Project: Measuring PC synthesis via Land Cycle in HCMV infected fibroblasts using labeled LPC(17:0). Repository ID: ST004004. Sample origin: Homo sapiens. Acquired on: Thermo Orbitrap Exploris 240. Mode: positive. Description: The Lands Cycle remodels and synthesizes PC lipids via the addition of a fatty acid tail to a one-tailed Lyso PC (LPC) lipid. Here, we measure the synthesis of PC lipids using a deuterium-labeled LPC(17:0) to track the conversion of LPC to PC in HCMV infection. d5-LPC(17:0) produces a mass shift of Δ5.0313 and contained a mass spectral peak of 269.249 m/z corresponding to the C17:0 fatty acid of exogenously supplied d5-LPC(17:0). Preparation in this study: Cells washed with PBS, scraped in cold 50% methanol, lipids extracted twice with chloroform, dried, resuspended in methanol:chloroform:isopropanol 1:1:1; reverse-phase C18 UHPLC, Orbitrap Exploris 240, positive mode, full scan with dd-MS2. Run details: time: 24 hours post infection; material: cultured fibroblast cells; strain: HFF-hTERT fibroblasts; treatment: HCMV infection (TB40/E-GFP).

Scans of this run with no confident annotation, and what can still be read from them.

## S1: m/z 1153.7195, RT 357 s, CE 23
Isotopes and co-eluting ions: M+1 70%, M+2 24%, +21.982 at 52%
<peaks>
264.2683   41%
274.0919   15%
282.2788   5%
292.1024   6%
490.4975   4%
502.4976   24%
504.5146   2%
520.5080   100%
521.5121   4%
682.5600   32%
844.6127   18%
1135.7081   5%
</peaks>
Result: The ion is C57H105N2O21+. Class: Sphingolipids.
Peak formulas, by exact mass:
  264.2683 C18H34N+
  274.0919 C11H16NO7+
  282.2788 C18H36NO+
  292.1024 C11H18NO8+
  490.4975 C33H64NO+
  502.4976 C34H64NO+
  682.5600 C40H76NO7+
  844.6127 C46H86NO12+
  1135.7081 C57H103N2O20+ (H2O lost)

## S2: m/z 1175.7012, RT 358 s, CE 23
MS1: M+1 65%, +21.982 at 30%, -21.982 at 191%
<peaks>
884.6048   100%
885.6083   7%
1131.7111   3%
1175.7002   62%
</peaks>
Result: Tentatively CCCCCCCCCCC=CC(O)C(COC1OC(CO)C(OC2OC(CO)C(O)C(OC3(C(=O)O)CC(O)C(NC(C)=O)C(C(O)C(O)CO)O3)C2O)C(O)C1O)NC(=O)CCCCCCCCCCCCCCCCCC or a related isomer (C57H104N2O21, [M+Na]+).
Peak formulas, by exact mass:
  884.6048 C46H87NNaO13+
  1175.7002 C57H104N2NaO21+ precursor
Candidates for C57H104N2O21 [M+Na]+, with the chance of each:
  GM3 d18:1/16:0, CCCCCCCCCCCCCC=CC(O)C(COC1OC(CO)C(OC2OC(CO)C(O)C(OC3(C(=O)O)CC(O)C(NC(C)=O)C(C(O)C(O)CO)O3)C2O)C(O)C1O)NC(=O)CCCCCCCCCCCCCCC 30%
  CCCCCCCCCCCC=CC(O)C(COC1OC(CO)C(OC2OC(CO)C(O)C(OC3(C(=O)O)CC(O)C(NC(C)=O)C(C(O)C(O)CO)O3)C2O)C(O)C1O)NC(=O)CCCCCCCCCCCCCCCCC 6%
  GM3 d20:1/14:0, CCCCCCCCCCCCCCCC=CC(O)C(COC1OC(CO)C(OC2OC(CO)C(O)C(OC3(C(=O)O)CC(O)C(NC(C)=O)C(C(O)C(O)CO)O3)C2O)C(O)C1O)NC(=O)CCCCCCCCCCCCC 6%
  CCCCCCCCCCC=CC(O)C(COC1OC(CO)C(OC2OC(CO)C(O)C(OC3(C(=O)O)CC(O)C(NC(C)=O)C(C(O)C(O)CO)O3)C2O)C(O)C1O)NC(=O)CCCCCCCCCCCCCCCCCC 4%
  CCCCCCCCCCCCC=CC(O)C(COC1OC(CO)C(OC2OC(CO)C(O)C(OC3(C(=O)O)CC(O)C(NC(C)=O)C(C(O)C(O)CO)O3)C2O)C(O)C1O)NC(=O)CCCCCCCCCCCCCCCC 3%
  not listed 51%

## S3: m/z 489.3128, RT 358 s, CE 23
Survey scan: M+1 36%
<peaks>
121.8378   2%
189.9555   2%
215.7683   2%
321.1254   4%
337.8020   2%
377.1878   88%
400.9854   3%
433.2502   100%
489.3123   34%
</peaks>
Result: Ion formula probably C29H46O4P+. A better scan would help confirm this.
Peak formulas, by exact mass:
  377.1878 C21H30O4P+
  433.2502 C25H38O4P+ (C4H8 lost)
  489.3123 C29H46O4P+ precursor

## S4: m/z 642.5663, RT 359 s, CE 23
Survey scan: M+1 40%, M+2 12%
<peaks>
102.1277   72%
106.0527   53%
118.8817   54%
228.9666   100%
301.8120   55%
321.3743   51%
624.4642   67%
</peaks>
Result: Ion formula probably C38H76NO6+. A better scan would help confirm this.

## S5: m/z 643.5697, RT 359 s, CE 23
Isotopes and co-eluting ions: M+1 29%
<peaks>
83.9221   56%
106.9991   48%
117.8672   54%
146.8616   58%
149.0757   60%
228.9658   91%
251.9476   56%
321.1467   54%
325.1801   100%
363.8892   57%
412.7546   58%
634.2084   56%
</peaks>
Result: The ion is C38H76NO6+. What was isolated is the M+1 isotope of that ion.

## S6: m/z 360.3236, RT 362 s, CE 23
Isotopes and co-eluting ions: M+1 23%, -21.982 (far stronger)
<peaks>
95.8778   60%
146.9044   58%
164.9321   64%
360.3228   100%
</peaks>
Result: The ion is C22H43NNaO+. This ion alone may not settle the call. Some main peaks are unassigned, so the spectrum may be mixed.

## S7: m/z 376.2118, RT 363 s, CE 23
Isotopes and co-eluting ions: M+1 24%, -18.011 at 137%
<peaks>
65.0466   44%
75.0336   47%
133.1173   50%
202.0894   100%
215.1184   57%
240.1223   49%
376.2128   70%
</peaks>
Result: Ion formula probably C21H30NO5+. This ion alone may not settle the call.

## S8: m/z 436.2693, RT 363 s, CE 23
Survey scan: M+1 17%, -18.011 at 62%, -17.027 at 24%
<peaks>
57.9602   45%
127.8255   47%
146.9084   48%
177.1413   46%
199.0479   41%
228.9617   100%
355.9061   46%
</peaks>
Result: Ion formula probably C24H38NO6+. This ion alone may not settle the call. Some main peaks are unassigned, so the spectrum may be mixed.

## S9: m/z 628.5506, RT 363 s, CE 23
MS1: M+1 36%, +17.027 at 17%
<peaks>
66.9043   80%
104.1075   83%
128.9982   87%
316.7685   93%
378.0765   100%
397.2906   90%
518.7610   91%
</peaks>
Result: Ion formula probably C37H74NO6+. A better scan would help confirm this. Some main peaks are unassigned, so the spectrum may be mixed.

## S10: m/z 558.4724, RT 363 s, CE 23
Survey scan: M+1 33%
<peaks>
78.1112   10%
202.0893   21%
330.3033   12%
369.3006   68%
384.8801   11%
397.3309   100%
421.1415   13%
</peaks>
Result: Ion formula probably C32H64NO6+.
Peak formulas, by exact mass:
  369.3006 C22H41O4+
  397.3309 C24H45O4+

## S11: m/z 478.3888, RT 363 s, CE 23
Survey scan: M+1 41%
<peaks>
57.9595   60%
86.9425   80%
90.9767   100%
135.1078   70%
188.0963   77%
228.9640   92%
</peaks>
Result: Ion formula probably C29H52NO4+. A better scan would help confirm this. Some main peaks are unassigned, so the spectrum may be mixed.

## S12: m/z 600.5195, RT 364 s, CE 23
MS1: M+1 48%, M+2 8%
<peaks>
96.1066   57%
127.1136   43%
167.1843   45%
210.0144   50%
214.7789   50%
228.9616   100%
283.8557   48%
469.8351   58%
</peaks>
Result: The ion is C35H70NO6+. A better scan would help confirm this. Some main peaks are unassigned, so the spectrum may be mixed.

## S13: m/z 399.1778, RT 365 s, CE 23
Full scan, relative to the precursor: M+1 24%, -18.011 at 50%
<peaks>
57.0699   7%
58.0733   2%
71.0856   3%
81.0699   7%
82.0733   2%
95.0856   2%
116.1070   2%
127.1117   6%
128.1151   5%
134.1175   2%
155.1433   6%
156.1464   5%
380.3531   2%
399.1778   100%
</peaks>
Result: Not annotated.

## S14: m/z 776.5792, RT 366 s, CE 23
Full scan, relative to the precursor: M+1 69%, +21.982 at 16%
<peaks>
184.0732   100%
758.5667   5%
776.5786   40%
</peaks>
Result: A weak lead: PC 34:1;O, C42H82NO9P, [M+H]+.
Peak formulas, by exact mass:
  184.0732 C5H15NO4P+
  776.5786 C42H83NO9P+ precursor

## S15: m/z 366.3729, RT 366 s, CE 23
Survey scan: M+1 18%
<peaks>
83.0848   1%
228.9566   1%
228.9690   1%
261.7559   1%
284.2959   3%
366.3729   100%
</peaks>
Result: Ion formula probably C24H48NO+.

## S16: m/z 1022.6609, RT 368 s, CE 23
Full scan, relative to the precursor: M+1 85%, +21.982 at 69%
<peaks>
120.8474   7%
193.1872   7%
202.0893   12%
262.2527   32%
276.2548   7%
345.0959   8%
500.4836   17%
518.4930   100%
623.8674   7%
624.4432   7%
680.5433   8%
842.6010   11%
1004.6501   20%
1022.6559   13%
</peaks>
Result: Tentatively CCCCCCCCCC=CCCC=CC(O)C(COC1OC(CO)C(OC2OC(CO)C(OC3OC(CO)C(O)C(O)C3O)C(O)C2O)C(O)C1O)NC(=O)CCCCCCCCCCCCCCC or a related isomer (C52H95NO18, [M+H]+). Class: Sphingolipids.
Peak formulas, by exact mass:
  262.2527 C18H32N+
  345.0959 C18H17O7+
  500.4836 C34H62NO+
  518.4930 C34H64NO2+
  1004.6501 C52H94NO17+ (H2O lost)
  1022.6559 C52H96NO18+ precursor
Candidates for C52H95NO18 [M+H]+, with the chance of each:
  CCCCCCCCCC=CCCC=CC(O)C(COC1OC(CO)C(OC2OC(CO)C(OC3OC(CO)C(O)C(O)C3O)C(O)C2O)C(O)C1O)NC(=O)CCCCCCCCCCCCCCC 31%
  CCCCCCCCCCCCCCCCCCCCCCCC=CCCC=CC(O)C(COC1OC(CO)C(OC2OC(CO)C(OC3OC(CO)C(O)C(O)C3O)C(O)C2O)C(O)C1O)NC(C)=O 5%
  CCCCCCCCCCCCCCCCCCCCCCC=CCCC=CC(O)C(COC1OC(CO)C(OC2OC(CO)C(OC3OC(CO)C(O)C(O)C3O)C(O)C2O)C(O)C1O)NC(=O)CC 4%
  not listed 60%

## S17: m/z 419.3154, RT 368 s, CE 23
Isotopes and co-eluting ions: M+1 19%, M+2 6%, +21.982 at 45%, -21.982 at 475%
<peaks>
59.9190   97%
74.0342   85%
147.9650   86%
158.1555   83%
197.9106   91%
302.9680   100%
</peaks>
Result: The ion is C26H43O4+. A better scan would help confirm this. Some main peaks are unassigned, so the spectrum may be mixed.

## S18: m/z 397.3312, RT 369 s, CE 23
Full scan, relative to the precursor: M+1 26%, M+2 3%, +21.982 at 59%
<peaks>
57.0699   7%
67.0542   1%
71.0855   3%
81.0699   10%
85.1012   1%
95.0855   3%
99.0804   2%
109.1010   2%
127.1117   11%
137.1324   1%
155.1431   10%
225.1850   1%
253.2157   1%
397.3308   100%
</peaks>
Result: The ion is C24H45O4+.
Peak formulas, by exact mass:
  57.0699 C4H9+
  67.0542 C5H7+
  71.0855 C5H11+
  81.0699 C6H9+
  85.1012 C6H13+
  95.0855 C7H11+
  99.0804 C6H11O+
  109.1010 C8H13+
  127.1117 C8H15O+
  137.1324 C10H17+
  155.1431 C10H19O+
  225.1850 C14H25O2+
  253.2157 C16H29O2+
  397.3308 C24H45O4+ precursor
Candidates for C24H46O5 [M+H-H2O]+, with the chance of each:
  [2-(hydroxymethyl)-2-(octanoyloxymethyl)butyl] decanoate, CCCCCCCCCC(=O)OCC(CC)(CO)COC(=O)CCCCCCC 18%
  not listed 82%

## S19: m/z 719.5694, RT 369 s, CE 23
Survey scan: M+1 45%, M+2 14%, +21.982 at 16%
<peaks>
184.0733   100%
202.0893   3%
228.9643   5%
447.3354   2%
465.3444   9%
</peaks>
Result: Likely formula C39H79N2O7P ([M+H]+, ion C39H80N2O7P+).
Peak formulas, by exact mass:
  184.0733 C5H15NO4P+
  465.3444 C23H50N2O5P+

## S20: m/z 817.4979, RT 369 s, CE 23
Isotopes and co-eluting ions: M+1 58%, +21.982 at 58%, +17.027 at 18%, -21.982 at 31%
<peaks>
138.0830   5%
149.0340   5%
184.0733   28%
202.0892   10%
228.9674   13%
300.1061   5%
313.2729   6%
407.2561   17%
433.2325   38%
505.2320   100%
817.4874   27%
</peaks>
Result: Ion formula probably C44H75NaO10P+.
Peak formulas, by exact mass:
  149.0340 C3H11NaO3P+
  184.0733 C9H12O4+•
  313.2729 C19H37O3+
  433.2325 C19H39NaO7P+
  505.2320 C25H39NaO7P+

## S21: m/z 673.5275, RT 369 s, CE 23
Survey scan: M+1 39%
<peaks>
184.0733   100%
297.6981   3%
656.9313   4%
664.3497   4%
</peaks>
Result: Likely formula C37H73N2O6P ([M+H]+, ion C37H74N2O6P+). Class: Sphingolipids.
Peak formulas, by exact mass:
  184.0733 C5H15NO4P+

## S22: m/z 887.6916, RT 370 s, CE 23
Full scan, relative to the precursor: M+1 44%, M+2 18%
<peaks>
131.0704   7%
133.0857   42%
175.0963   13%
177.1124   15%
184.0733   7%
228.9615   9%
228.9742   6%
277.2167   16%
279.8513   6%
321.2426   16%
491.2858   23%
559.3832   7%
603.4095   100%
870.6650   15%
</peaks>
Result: Precursor loses NH3 to 870.6650.

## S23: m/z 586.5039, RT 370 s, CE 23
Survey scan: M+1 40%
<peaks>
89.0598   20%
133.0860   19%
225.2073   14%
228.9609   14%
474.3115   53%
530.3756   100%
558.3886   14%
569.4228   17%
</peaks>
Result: The ion is C34H68NO6+. A better scan would help confirm this. Some main peaks are unassigned, so the spectrum may be mixed.

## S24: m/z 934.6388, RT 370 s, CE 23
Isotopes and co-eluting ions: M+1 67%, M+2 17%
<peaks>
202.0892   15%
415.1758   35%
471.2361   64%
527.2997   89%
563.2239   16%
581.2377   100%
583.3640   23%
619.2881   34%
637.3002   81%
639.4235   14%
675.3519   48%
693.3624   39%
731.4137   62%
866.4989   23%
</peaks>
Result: Tentatively CC(C)(C)c1cc(CCC(=O)OCC(CO)(COC(=O)CCc2cc(C(C)(C)C)c(O)c(C(C)(C)C)c2)COC(=O)CCc2cc(C(C)(C)C)c(O)c(C(C)(C)C)c2)cc(C(C)(C)C)c1O (C56H84O10, [M+NH4]+). A better scan would help confirm this.
Peak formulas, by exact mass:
  415.1758 C23H27O7+
  471.2361 C27H35O7+
  527.2997 C31H43O7+
  581.2377 C32H37O10+
  583.3640 C35H51O7+
  637.3002 C36H45O10+
  639.4235 C39H59O7+
  693.3624 C40H53O10+
Candidates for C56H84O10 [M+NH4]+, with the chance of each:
  CC(C)(C)c1cc(CCC(=O)OCC(CO)(COC(=O)CCc2cc(C(C)(C)C)c(O)c(C(C)(C)C)c2)COC(=O)CCc2cc(C(C)(C)C)c(O)c(C(C)(C)C)c2)cc(C(C)(C)C)c1O 64%
  not listed 36%

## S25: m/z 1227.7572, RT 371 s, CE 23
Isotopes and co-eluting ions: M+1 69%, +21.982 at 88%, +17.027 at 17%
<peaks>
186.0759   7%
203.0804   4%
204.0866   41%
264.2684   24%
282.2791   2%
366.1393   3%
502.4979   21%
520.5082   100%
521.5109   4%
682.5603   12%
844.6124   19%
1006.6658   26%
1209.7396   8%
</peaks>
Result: The ion is C60H111N2O23+.
Peak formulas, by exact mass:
  186.0759 C8H12NO4+
  204.0866 C8H14NO5+
  264.2684 C18H34N+
  502.4979 C34H64NO+
  844.6124 C46H86NO12+
  1006.6658 C52H96NO17+

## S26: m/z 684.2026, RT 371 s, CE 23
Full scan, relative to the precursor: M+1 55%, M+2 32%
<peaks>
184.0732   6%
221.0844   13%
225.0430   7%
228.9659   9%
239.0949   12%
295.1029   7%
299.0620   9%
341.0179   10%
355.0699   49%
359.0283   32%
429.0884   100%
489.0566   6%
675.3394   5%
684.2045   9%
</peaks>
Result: Likely siloxane background ion.

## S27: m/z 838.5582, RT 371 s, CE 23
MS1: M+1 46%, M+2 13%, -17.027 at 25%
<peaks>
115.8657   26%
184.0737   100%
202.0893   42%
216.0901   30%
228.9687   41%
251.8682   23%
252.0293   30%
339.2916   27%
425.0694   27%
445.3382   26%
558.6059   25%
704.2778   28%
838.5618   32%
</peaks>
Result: A weak lead: PS 40:5, C46H80NO10P, [M+H]+.
Peak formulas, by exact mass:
  184.0737 C5H15NO4P+
  339.2916 C24H37N+•
  838.5618 C46H81NO10P+ precursor

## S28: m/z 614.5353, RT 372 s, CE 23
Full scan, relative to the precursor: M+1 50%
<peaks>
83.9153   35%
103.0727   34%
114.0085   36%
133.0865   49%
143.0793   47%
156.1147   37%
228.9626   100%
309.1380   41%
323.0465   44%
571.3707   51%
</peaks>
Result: The ion is C36H72NO6+. A better scan would help confirm this. Some main peaks are unassigned, so the spectrum may be mixed.

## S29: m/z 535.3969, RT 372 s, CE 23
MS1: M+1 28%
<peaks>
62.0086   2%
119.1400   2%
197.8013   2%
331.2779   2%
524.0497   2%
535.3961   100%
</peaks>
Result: Ion formula probably C30H56NaO6+. This ion alone may not settle the call.
